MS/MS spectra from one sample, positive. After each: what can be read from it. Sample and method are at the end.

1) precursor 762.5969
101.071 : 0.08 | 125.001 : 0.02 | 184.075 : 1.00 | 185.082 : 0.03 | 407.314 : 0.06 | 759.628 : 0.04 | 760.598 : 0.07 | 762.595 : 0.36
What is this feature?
A weak lead: PC 34:0, C42H84NO8P, [M+H]+. Retention 10.8 min.

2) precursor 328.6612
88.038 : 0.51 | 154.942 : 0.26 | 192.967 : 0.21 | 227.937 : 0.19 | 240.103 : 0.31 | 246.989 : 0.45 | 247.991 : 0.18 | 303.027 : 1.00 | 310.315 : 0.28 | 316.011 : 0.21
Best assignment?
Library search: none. No formula scored well. Small ions: 88.038 C3H6NO2+. Retention 8.3 min.

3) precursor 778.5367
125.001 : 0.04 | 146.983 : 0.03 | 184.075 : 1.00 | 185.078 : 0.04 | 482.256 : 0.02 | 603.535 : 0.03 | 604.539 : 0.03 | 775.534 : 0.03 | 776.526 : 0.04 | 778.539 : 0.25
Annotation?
Ion C44H77NO8P+, likely [M+H]+ of C44H76NO8P; structure open. Retention 12.1 min.

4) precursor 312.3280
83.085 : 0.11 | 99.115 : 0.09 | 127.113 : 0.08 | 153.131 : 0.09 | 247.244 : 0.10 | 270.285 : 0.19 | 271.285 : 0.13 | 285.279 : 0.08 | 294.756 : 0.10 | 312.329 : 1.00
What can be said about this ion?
Tentative composition C20H42NO+. A better scan would help confirm this. Retention 11.4 min.

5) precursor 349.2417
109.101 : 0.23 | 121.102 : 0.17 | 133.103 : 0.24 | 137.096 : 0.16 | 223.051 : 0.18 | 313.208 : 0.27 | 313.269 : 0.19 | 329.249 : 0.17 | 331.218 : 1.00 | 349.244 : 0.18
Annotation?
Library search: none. No formula scored well. Retention 9.7 min.

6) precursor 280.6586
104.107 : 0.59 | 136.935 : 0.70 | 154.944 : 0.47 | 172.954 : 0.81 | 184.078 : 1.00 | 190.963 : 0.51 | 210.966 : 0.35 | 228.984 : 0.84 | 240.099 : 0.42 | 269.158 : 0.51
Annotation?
Likely inorganic or metal-containing ion. A better scan would help confirm this. Retention 7.8 min.

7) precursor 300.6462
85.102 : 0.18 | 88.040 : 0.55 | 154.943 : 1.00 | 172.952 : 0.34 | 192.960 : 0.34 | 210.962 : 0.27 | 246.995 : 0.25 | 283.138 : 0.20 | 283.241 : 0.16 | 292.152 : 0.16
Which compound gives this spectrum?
Likely inorganic or metal-containing ion. A better scan would help confirm this. Retention 8.3 min.

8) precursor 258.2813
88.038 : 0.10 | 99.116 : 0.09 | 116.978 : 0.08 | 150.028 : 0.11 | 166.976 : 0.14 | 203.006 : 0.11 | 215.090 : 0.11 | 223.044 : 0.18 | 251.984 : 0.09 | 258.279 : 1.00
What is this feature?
Tentative composition C16H36NO+. A better scan would help confirm this. Retention 8.1 min.

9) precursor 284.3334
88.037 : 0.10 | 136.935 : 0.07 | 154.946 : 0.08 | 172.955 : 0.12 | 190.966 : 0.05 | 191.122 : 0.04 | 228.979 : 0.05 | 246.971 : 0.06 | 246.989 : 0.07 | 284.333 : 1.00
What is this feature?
Tentative composition C19H42N+. A better scan would help confirm this. Retention 8.3 min.

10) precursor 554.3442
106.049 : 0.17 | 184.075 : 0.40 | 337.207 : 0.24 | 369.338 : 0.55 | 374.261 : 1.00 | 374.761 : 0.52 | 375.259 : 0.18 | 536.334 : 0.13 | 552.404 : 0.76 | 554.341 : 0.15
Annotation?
Ion C26H53NO9P+, likely [M+H]+ of C26H52NO9P; structure open. Likely class: Glycerophospholipids. Retention 9.4 min.

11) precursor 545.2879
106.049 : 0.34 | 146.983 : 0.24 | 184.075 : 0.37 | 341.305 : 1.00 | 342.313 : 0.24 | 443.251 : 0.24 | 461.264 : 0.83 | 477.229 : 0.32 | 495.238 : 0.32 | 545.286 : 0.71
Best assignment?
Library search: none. No formula scored well. Losses from the precursor: C5H8 to 477.229. Small ions: 106.049 C3H8NO3+. Retention 8.3 min.

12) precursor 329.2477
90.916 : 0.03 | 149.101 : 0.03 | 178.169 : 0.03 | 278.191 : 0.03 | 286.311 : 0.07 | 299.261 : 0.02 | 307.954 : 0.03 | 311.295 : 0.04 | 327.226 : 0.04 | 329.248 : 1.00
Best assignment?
Tentative composition C20H34NaO2+. This ion alone may not settle the call. Retention 10.3 min.

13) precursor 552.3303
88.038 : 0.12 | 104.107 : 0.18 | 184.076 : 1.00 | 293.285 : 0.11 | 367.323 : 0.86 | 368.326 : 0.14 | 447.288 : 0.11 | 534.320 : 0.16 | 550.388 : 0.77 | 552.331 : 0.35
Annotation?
Assigned ions: 534.320 C26H49NO8P+, 447.288 C23H44O6P+, 367.323 C23H43O3+, 293.285 C20H37O+, 104.107 C5H14NO+, 88.038 C3H6NO2+. A weak lead: LPS 20:1, C26H50NO9P, [M+H]+. Retention 8.6 min.

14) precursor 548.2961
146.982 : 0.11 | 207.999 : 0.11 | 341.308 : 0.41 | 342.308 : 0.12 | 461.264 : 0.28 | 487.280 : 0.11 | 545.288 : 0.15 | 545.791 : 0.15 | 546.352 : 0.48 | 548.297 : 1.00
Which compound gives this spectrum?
Fragment formulas: 487.280 C23H45NaO7P+, 341.308 C21H41O3+, 207.999 C3H8NNaO6P+, 146.982 C2H5NaO4P+. Ion formula C24H48NNaO9P+; adduct and structure open. Retention 8.3 min.

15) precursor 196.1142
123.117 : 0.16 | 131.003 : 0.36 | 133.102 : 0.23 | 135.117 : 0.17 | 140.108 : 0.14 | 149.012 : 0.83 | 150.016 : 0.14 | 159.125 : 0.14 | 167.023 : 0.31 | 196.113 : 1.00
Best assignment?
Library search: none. No formula scored well. Retention 8.6 min.

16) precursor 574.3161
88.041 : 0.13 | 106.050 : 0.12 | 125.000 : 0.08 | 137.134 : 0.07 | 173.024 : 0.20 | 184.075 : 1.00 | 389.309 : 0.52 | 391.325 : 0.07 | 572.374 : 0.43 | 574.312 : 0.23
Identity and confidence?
Fragment formulas: 389.309 C25H41O3+, 125.000 C2H6O4P+, 106.050 C3H8NO3+, 88.041 C3H6NO2+. Probably LPS 22:4, C28H48NO9P, as [M+H]+. Retention 7.9 min.

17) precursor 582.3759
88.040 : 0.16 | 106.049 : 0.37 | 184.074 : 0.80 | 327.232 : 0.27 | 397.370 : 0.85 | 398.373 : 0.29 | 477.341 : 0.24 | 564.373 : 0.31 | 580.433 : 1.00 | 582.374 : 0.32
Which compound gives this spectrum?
Ion formula C28H57NO9P+; adduct and structure open. Likely class: Glycerophospholipids. Retention 10.4 min.

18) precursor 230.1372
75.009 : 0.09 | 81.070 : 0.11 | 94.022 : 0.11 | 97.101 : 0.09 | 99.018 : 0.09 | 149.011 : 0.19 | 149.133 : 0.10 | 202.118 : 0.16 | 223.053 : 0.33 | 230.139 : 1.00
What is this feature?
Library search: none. No formula scored well. Small ions: 97.101 C7H13+. Retention 8.9 min.

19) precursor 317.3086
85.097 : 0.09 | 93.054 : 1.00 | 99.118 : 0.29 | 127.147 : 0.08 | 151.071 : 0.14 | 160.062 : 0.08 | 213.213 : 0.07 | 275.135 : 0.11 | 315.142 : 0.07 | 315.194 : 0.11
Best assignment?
A weak lead: MG O-16:0, C19H40O3, [M+H]+. A better scan would help confirm this. Retention 10.2 min.

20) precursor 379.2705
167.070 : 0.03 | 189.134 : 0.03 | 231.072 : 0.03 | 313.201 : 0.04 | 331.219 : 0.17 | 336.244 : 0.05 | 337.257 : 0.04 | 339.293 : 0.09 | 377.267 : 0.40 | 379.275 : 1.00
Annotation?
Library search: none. No formula scored well. Losses from the precursor: C2H2O to 337.257. Retention 10.3 min.

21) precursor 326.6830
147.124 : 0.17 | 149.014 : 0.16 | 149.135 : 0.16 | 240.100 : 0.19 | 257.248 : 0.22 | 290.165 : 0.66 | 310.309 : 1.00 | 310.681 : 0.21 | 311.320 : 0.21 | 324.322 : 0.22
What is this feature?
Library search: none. No formula scored well. Retention 7.9 min.

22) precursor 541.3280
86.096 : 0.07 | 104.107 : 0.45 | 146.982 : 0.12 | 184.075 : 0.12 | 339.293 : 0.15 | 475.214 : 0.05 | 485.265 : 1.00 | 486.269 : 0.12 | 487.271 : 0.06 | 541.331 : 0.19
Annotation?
Tentative composition C24H50N2O9P+. This ion alone may not settle the call. Retention 7.8 min.

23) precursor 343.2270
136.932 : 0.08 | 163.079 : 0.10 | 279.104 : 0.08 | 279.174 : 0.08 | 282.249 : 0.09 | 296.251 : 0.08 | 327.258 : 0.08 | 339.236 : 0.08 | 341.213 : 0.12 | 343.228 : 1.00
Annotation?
Tentative composition C20H32NaO3+. A better scan would help confirm this. Retention 8.0 min.

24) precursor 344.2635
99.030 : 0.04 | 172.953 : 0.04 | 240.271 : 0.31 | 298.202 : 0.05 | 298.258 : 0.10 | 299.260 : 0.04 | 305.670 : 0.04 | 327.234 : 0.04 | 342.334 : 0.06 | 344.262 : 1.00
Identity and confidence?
Tentative composition C19H38NO2S+. A better scan would help confirm this. Retention 8.7 min.

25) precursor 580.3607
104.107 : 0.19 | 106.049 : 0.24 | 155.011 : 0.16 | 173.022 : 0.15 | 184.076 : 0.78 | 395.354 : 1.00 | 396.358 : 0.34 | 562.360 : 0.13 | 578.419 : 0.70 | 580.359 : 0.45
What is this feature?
A weak lead: LPS 22:1, C28H54NO9P, [M+H]+. Retention 9.5 min.

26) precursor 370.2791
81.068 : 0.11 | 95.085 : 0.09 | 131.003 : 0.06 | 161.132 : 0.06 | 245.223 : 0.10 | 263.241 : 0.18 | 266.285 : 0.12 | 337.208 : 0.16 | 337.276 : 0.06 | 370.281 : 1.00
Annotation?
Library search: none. No formula scored well. Retention 9.1 min.

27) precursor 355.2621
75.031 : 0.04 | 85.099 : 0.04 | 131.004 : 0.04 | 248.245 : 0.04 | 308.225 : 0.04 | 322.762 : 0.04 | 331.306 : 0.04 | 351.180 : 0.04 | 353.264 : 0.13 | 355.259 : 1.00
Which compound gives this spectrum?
Ion formula C22H36NaO2+; adduct and structure open. This ion alone may not settle the call. Retention 10.5 min.

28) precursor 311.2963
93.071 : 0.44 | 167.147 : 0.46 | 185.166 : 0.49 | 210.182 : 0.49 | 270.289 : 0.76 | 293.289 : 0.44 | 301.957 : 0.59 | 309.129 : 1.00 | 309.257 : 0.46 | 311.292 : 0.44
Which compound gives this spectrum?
Ion formula C20H39O2+; adduct and structure open. A better scan would help confirm this. Some main peaks are unassigned, so the spectrum may be mixed. Retention 11.4 min.

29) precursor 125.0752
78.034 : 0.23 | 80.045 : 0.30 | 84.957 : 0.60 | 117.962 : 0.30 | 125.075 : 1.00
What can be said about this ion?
Likely inorganic or metal-containing ion. A better scan would help confirm this. Retention 10.4 min.

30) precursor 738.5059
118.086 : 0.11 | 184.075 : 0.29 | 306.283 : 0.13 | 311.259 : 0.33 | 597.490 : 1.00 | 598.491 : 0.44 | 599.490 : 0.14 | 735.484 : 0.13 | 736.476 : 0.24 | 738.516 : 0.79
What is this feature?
Tentative composition C41H73NO8P+. Retention 12.3 min.

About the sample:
Organism or sample type: Mus musculus
Acquired on: maXis
Study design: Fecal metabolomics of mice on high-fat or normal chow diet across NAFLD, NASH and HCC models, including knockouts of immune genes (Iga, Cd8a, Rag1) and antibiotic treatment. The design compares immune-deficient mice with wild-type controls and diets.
Extract: ethanol-water (9:1)
Health: CD8KO
Antibiotics: none
Genotype: Cd8a knockout
Method: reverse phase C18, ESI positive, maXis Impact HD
Material: feces
Time: 11 months
Treatment: normal chow diet
Strain: C57Bl/6
Project: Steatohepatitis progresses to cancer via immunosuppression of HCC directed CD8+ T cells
